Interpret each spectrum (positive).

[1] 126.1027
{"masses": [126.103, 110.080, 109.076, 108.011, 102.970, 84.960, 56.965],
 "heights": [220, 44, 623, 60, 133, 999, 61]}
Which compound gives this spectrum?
Composition C6H12N3+; not identified further. This scan alone may not settle the call. Some main peaks are unassigned, so the spectrum may be mixed. tR 20 s.

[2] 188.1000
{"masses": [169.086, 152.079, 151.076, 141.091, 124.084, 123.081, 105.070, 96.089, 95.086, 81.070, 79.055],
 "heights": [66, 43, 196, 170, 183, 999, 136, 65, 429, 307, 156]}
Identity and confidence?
Likely formula C9H14O4 ([M+H]+, ion C9H15O4+). The selected precursor is its M+1 isotope peak. tR 138 s.

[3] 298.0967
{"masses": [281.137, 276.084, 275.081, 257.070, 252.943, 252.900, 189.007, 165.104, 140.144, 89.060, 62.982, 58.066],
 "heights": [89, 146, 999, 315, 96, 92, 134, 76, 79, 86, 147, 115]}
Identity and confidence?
Fragments with one fitting formula: 140.144 C9H18N+, 89.060 C4H9O2+, 58.066 C3H8N+. tR 160 s.

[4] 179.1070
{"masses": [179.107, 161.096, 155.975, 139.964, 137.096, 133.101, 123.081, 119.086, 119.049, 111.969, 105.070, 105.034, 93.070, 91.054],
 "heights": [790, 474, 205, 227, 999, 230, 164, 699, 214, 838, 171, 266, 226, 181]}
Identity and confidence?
Likely formula C11H14O2 ([M+H]+, ion C11H15O2+). tR 187 s.
Peaks: 91.054 = C7H7+ (C4H8O2 lost) | 93.070 = C7H9+ (C4H6O2 lost) | 105.034 = C7H5O+ (C4H10O lost) | 105.070 = C8H9+ (C3H6O2 lost) | 119.049 = C8H7O+ (C3H8O lost) | 119.086 = C9H11+ (C2H4O2 lost) | 123.081 = C8H11O+ (C3H4O lost) | 133.101 = C10H13+ (CH2O2 lost) | 137.096 = C9H13O+ (C2H2O lost) | 161.096 = C11H13O+ (H2O lost) | 179.107 = C11H15O2+ precursor

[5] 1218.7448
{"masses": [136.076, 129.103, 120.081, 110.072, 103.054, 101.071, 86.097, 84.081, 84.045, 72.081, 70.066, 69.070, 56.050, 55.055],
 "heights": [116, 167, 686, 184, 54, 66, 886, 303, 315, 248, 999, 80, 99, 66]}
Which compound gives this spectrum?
Fragments with one fitting formula: 136.076 C8H10NO+, 129.103 C6H13N2O+, 120.081 C8H10N+, 110.072 C5H8N3+, 103.054 C8H7+, 101.071 C4H9N2O+, 86.097 C5H12N+, 84.081 C5H10N+, 84.045 C4H6NO+, 72.081 C4H10N+, 70.066 C4H8N+, 69.070 C5H9+. Possible markers: 120.081 (phenylalanine immonium), 110.072 (histidine immonium), 86.097 (leucine or isoleucine immonium). tR 216 s.

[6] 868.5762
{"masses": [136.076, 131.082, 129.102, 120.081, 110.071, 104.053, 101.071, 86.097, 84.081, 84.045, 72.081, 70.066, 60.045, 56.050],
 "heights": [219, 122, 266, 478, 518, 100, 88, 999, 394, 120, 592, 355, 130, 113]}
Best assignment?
Fragments with one fitting formula: 136.076 C8H10NO+, 131.082 C5H11N2O2+, 129.102 C6H13N2O+, 120.081 C8H10N+, 110.071 C5H8N3+, 101.071 C4H9N2O+, 86.097 C5H12N+, 84.081 C5H10N+, 84.045 C4H6NO+, 72.081 C4H10N+, 70.066 C4H8N+, 60.045 C2H6NO+. Possible markers: 136.076 (tyrosine immonium), 120.081 (phenylalanine immonium), 110.071 (histidine immonium). tR 233 s.

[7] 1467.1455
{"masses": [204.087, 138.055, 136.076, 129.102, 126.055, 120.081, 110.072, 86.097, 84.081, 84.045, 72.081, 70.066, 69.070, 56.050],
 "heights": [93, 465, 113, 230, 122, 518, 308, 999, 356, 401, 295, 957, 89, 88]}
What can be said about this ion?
Fragments with one fitting formula: 138.055 C7H8NO2+, 136.076 C8H10NO+, 129.102 C6H13N2O+, 126.055 C6H8NO2+, 120.081 C8H10N+, 110.072 C5H8N3+, 86.097 C5H12N+, 84.081 C5H10N+, 84.045 C4H6NO+, 72.081 C4H10N+, 70.066 C4H8N+, 69.070 C5H9+. Possible markers: 120.081 (phenylalanine immonium), 110.072 (histidine immonium), 86.097 (leucine or isoleucine immonium). tR 241 s.

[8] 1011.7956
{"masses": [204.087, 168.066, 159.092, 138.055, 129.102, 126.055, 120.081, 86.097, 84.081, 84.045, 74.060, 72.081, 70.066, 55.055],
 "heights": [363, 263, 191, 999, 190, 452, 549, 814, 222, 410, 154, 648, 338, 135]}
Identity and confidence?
Fragments with one fitting formula: 168.066 C8H10NO3+, 159.092 C10H11N2+, 138.055 C7H8NO2+, 129.102 C6H13N2O+, 126.055 C6H8NO2+, 120.081 C8H10N+, 86.097 C5H12N+, 84.081 C5H10N+, 84.045 C4H6NO+, 74.060 C3H8NO+, 72.081 C4H10N+, 70.066 C4H8N+, 55.055 C4H7+. Possible markers: 159.092 (tryptophan immonium), 120.081 (phenylalanine immonium), 86.097 (leucine or isoleucine immonium). tR 248 s.

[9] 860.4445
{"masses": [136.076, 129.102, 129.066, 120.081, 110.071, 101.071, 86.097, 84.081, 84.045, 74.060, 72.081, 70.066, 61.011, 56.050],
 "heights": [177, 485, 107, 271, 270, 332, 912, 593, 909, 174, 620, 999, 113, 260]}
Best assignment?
Fragments with one fitting formula: 136.076 C8H10NO+, 129.102 C6H13N2O+, 129.066 C5H9N2O2+, 120.081 C8H10N+, 110.071 C5H8N3+, 101.071 C4H9N2O+, 86.097 C5H12N+, 84.081 C5H10N+, 84.045 C4H6NO+, 74.060 C3H8NO+, 72.081 C4H10N+, 70.066 C4H8N+, 56.050 C3H6N+. Possible markers: 136.076 (tyrosine immonium), 120.081 (phenylalanine immonium), 110.071 (histidine immonium). tR 251 s.

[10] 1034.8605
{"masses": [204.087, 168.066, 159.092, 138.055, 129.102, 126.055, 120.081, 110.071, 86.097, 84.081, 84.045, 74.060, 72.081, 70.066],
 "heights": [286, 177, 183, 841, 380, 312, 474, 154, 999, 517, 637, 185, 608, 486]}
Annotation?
Fragments with one fitting formula: 168.066 C8H10NO3+, 159.092 C10H11N2+, 138.055 C7H8NO2+, 129.102 C6H13N2O+, 126.055 C6H8NO2+, 120.081 C8H10N+, 110.071 C5H8N3+, 86.097 C5H12N+, 84.081 C5H10N+, 84.045 C4H6NO+, 74.060 C3H8NO+, 72.081 C4H10N+, 70.066 C4H8N+. Possible markers: 159.092 (tryptophan immonium), 120.081 (phenylalanine immonium), 110.071 (histidine immonium). tR 266 s.

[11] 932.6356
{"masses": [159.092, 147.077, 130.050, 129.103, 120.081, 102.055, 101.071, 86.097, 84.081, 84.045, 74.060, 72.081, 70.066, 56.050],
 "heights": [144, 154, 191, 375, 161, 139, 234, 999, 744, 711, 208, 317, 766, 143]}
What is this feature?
Fragments with one fitting formula: 159.092 C10H11N2+, 147.077 C5H11N2O3+, 130.050 C5H8NO3+, 129.103 C6H13N2O+, 120.081 C8H10N+, 102.055 C4H8NO2+, 101.071 C4H9N2O+, 86.097 C5H12N+, 84.081 C5H10N+, 84.045 C4H6NO+, 74.060 C3H8NO+, 72.081 C4H10N+, 70.066 C4H8N+, 56.050 C3H6N+. Possible markers: 120.081 (phenylalanine immonium), 86.097 (leucine or isoleucine immonium), 84.081 (lysine or pipecolate immonium). tR 268 s.

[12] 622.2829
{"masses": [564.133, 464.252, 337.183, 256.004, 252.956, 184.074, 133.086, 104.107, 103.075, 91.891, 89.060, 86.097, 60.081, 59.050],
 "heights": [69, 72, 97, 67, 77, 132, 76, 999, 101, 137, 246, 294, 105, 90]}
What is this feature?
Fragments with one fitting formula: 133.086 C6H13O3+, 104.107 C5H14NO+, 103.075 C5H11O2+, 89.060 C4H9O2+, 86.097 C5H12N+, 60.081 C3H10N+, 59.050 C3H7O+. Possible markers: 104.107 (choline), 89.060 (polyethylene glycol unit). tR 314 s.

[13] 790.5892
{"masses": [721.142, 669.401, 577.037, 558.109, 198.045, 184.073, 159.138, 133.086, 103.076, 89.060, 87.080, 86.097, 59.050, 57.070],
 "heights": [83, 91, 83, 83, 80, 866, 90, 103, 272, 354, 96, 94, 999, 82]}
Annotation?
Fragments with one fitting formula: 159.138 C9H19O2+, 133.086 C6H13O3+, 103.076 C5H11O2+, 89.060 C4H9O2+, 87.080 C5H11O+, 86.097 C5H12N+, 59.050 C3H7O+, 57.070 C4H9+. Possible markers: 89.060 (polyethylene glycol unit). tR 326 s.

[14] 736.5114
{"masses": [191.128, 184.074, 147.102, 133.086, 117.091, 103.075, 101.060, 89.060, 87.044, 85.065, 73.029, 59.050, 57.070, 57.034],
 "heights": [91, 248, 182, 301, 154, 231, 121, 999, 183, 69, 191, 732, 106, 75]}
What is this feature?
Candidate ion formulas, none certain: C40H70N3O9+, score 0.53; C38H75NO10P+, score 0.28. Under C40H70N3O9+: peaks explained: 191.128 C9H19O4+, 147.102 C7H15O3+, 117.091 C6H13O2+, 103.075 C5H11O2+, 101.060 C5H9O2+, 87.044 C4H7O2+, 85.065 C5H9O+, 73.029 C3H5O2+, 59.050 C3H7O+, 57.070 C4H9+, 57.034 C3H5O+. tR 371 s.

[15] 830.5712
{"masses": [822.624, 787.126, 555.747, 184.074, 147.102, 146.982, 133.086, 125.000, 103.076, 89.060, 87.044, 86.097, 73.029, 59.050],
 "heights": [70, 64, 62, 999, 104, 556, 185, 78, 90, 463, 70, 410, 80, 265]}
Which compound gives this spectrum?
Ion formula probably C46H82NNaO8P+. This scan alone may not settle the call. tR 383 s.
Peaks: 59.050 = C3H7O+ | 73.029 = C3H5O2+ | 86.097 = C5H12N+ | 87.044 = C4H7O2+ | 103.076 = C5H11O2+ | 146.982 = C2H5NaO4P+ | 147.102 = C7H15O3+

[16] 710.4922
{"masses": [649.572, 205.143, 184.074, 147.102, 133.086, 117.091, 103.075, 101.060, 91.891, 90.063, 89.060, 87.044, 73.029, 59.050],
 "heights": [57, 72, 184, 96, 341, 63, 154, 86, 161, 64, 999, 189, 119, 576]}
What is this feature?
Fragments with one fitting formula: 147.102 C7H15O3+, 133.086 C6H13O3+, 117.091 C6H13O2+, 103.075 C5H11O2+, 101.060 C5H9O2+, 89.060 C4H9O2+, 87.044 C4H7O2+, 73.029 C3H5O2+, 59.050 C3H7O+. Possible markers: 133.086 (polyethylene glycol unit), 89.060 (polyethylene glycol unit). tR 388 s.

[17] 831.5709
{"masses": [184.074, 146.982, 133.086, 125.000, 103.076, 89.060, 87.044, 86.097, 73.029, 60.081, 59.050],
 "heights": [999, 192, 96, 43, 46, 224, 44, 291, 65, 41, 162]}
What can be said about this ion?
Ion formula probably C46H82NNaO8P+. The selected precursor is its M+1 isotope peak. tR 395 s.

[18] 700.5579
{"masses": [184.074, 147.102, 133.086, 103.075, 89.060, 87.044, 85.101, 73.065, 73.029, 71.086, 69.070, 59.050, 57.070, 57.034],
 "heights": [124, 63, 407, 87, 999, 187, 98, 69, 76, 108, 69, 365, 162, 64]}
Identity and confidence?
Ion formula probably C36H78NO11+. tR 419 s.
Peaks: 57.034 = C3H5O+ | 57.070 = C4H9+ | 59.050 = C3H7O+ | 69.070 = C5H9+ | 71.086 = C5H11+ | 73.029 = C3H5O2+ | 73.065 = C4H9O+ | 85.101 = C6H13+ | 87.044 = C4H7O2+ | 89.060 = C4H9O2+ | 103.075 = C5H11O2+ | 133.086 = C6H13O3+ | 147.102 = C7H15O3+ | 184.074 = C9H12O4+•
Possible structures for C36H74O11 [M+NH4]+ (probability): 4% CCCCCCCCCCCCCCCCOCCOCCOCCOCCOCCOCCOCCOCCOCCOCCO | 4% CCCCCCCCCCCCOCC(C)OCC(C)OCC(C)OCC(C)OCCOCCOCCOCCOCCOCCO | 3% CCCCCCCCCCCCCCOCC(C)OCC(C)OCCOCCOCCOCCOCCOCCOCCOCCO (in silico) | 89% something else

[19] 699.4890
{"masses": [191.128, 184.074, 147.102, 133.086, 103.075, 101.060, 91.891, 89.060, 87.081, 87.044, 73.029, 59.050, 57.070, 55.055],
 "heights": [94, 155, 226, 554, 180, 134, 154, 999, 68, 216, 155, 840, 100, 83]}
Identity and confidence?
Candidate ion formulas, none certain: C35H71O13+, score 0.47. Fragments with one fitting formula: 147.102 C7H15O3+, 133.086 C6H13O3+, 103.075 C5H11O2+, 101.060 C5H9O2+, 89.060 C4H9O2+, 87.081 C5H11O+, 87.044 C4H7O2+, 73.029 C3H5O2+, 59.050 C3H7O+. Possible markers: 133.086 (polyethylene glycol unit), 89.060 (polyethylene glycol unit). tR 420 s.

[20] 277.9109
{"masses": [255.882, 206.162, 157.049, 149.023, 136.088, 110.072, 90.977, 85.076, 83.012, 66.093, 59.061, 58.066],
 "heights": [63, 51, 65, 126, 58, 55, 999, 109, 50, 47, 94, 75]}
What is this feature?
Fragments with one fitting formula: 59.061 C2H7N2+. tR 492 s.

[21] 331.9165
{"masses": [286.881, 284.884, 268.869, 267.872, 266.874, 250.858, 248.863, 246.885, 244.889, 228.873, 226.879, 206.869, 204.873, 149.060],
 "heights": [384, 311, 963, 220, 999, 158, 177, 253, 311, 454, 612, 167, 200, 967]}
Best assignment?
Reads as inorganic or metal-containing ion. tR 495 s.

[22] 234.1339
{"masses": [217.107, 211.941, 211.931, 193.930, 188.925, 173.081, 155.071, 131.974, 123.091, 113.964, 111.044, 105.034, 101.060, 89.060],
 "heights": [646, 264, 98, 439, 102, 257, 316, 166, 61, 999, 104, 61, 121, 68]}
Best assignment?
Composition C10H20NO5+; not identified further. Some main peaks are unassigned, so the spectrum may be mixed. tR 521 s.

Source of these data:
Organism or sample type: Mus musculus
Acquired on: Q Exactive
Study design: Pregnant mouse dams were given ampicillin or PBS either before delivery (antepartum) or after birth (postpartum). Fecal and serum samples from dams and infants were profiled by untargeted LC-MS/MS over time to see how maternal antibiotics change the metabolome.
Method: C18 positive mode DDA Q Exactive
Material: serum
Project: Maternal Infant Mouse Antibiotics
Tags: antibiotics, milk
